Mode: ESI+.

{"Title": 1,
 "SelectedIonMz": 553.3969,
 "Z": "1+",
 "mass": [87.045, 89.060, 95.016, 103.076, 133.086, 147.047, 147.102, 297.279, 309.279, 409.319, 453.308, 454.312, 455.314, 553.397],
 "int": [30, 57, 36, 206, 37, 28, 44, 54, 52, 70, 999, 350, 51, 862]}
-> Likely formula C32H54N2O4 ([M+Na]+, ion C32H54N2NaO4+). Another ion of the same compound would help confirm this. tR 504 s.
Peak assignments: 103.076 C5H11O2+ | 147.102 C7H15O3+ | 297.279 C19H37O2+ | 453.308 C26H42N2NaO3+ | 553.397 C32H54N2NaO4+ precursor

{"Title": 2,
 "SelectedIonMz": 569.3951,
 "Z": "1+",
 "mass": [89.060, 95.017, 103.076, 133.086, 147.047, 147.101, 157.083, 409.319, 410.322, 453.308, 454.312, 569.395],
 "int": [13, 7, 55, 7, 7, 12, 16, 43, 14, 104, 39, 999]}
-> Ion formula probably C32H54N2NaO5+. Another ion of the same compound would help confirm this. tR 503 s.
Peak assignments: 103.076 C5H11O2+ | 147.101 C7H15O3+ | 157.083 C6H14NaO3+ | 453.308 C26H42N2NaO3+ | 569.395 C32H54N2NaO5+ precursor

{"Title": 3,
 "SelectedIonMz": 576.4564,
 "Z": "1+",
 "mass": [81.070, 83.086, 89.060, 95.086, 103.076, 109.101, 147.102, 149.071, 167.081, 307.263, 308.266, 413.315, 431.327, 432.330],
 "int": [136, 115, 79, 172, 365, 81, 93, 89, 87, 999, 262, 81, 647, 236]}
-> Low-mass fragments fit 89.060 C4H9O2+, 83.086 C6H11+. tR 503 s.

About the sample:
Sample origin: Homo sapiens
Instrument: Q Exactive
Study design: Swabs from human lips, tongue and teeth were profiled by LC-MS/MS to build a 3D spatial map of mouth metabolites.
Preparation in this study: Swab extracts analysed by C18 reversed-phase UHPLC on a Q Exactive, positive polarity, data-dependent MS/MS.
Method: C18 RP-UHPLC, Q Exactive, positive mode
Material: mouth swab
Dataset: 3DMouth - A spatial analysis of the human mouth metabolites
